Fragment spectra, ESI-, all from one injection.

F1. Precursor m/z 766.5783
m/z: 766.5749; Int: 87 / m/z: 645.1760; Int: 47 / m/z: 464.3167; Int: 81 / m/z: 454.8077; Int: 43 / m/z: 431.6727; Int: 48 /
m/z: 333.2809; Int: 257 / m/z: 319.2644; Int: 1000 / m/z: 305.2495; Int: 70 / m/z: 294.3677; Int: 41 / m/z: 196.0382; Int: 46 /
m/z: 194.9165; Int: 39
Likely formula C44H82NO7P ([M-H]-, ion C44H81NO7P-). Class: Glycerophospholipids. Confidence 0.97.
Peak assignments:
766.5749 = precursor
464.3167 = C23H47NO6P-
333.2809 = C22H37O2-
319.2644 = C21H35O2-
305.2495 = C20H33O2-
196.0382 = C5H11NO5P-

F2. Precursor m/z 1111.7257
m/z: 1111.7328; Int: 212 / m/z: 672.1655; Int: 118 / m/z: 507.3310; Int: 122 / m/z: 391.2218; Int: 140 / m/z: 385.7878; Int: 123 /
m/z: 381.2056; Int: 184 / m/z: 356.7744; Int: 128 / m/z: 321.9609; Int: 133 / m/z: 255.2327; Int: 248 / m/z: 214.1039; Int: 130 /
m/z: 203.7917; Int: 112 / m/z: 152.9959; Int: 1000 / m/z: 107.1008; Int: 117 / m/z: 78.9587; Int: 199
Ion formula probably C57H109O16P2-. Class: Glycerophospholipids. Confidence 0.72.
Peak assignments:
1111.7328 = precursor
381.2056 = C17H34O7P-
255.2327 = C16H31O2-
152.9959 = C3H6O5P-
78.9587 = O3P-

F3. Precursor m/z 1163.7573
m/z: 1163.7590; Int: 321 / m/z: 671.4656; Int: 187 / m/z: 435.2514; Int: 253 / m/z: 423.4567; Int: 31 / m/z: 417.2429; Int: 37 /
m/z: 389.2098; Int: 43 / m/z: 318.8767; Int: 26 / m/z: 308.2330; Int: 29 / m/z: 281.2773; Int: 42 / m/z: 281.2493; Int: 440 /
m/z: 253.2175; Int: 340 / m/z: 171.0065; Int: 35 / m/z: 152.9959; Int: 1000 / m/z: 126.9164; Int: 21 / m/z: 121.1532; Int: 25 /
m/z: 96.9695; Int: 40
Ion formula probably C61H113O16P2-. Confidence 0.53.
Peak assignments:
1163.7590 = precursor
671.4656 = C37H68O8P-
435.2514 = C21H40O7P-
389.2098 = C19H34O6P-
281.2493 = C18H33O2-
253.2175 = C16H29O2-
152.9959 = C3H6O5P-
96.9695 = H2O4P-
Candidates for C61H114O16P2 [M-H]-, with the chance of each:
0.08 CCCCCCC=CCCCCCCCC(=O)OCC(COP(=O)(O)OCC(O)COP(=O)(O)OCC(O)COC(=O)CCCCCCCC=CCCCCCCCC)OC(=O)CCCCCCCC=CCCCCCCCC
0.06 CCCCCCC=CCCCCCCCC(=O)OC(COC(=O)CCCCCCCC=CCCCCCCCC)COP(=O)(O)OCC(O)COP(=O)(O)OCC(O)COC(=O)CCCCCCCC=CCCCCCCCC
0.86 none of these

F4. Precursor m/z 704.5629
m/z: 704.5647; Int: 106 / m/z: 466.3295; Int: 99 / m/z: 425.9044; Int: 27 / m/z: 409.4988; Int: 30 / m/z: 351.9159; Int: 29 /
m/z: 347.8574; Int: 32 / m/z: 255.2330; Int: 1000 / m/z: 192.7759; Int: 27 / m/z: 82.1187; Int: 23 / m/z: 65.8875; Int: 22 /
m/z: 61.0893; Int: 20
Likely the lipid PE O-34:0 (C39H80NO7P, [M-H]-). Confidence 0.81.
Peak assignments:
704.5647 = precursor
466.3295 = C23H49NO6P-
255.2330 = C16H31O2-

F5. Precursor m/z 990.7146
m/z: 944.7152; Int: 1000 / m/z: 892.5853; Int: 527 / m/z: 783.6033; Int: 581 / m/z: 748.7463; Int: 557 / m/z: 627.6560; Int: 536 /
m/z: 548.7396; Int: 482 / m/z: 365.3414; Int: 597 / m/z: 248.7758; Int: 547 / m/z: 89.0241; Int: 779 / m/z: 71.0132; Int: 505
Ion formula probably C53H100NO15-.

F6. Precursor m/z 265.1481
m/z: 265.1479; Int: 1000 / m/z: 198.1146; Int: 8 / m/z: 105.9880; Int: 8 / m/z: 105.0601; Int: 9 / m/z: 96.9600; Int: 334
Ion formula probably C12H25O4S-. Confidence 0.62.
Peak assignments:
265.1479 = precursor
96.9600 = HO4S- (loss of C12H24)
Candidates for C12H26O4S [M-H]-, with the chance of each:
0.30 Dodecyl sulfate, CCCCCCCCCCCCOS(=O)(=O)O
0.70 none of these

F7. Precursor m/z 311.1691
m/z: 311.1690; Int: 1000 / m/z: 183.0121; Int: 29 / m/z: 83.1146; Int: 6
Likely formula C17H28O3S ([M-H]-, ion C17H27O3S-). A better scan would help confirm this. Confidence 0.78.
Peak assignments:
311.1690 = precursor
183.0121 = C8H7O3S- (loss of C9H20)
Candidates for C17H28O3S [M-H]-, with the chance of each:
0.25 C11-LAS, CCCCCCC(CCCC)c1ccc(S(=O)(=O)O)cc1
0.09 4-undecan-3-ylbenzenesulfonic acid, CCCCCCCCC(CC)c1ccc(S(=O)(=O)O)cc1
0.04 4-undecylbenzenesulfonic acid, CCCCCCCCCCCc1ccc(S(=O)(=O)O)cc1
0.62 none of these

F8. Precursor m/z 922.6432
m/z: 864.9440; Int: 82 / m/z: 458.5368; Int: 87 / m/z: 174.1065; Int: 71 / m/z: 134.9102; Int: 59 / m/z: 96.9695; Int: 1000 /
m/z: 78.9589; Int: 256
Likely the lipid PI-Cer 40:1;O2 (C46H90NO11P, [M+CH3COO]-). Confidence 0.72.
Peak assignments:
96.9695 = H2O4P-
78.9589 = O3P-

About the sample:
Species: Homo sapiens
Acquired on: Thermo Q Exactive Orbitrap
Study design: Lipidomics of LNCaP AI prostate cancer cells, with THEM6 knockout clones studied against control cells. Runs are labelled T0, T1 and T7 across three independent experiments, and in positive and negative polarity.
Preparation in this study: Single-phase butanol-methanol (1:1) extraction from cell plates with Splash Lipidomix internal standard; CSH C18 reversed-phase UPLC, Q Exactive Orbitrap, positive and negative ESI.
This injection: extract: butanol-methanol (1:1); method: negative polarity, reversed-phase C18; material: LNCaP AI cells; strain: LNCaP AI
Title: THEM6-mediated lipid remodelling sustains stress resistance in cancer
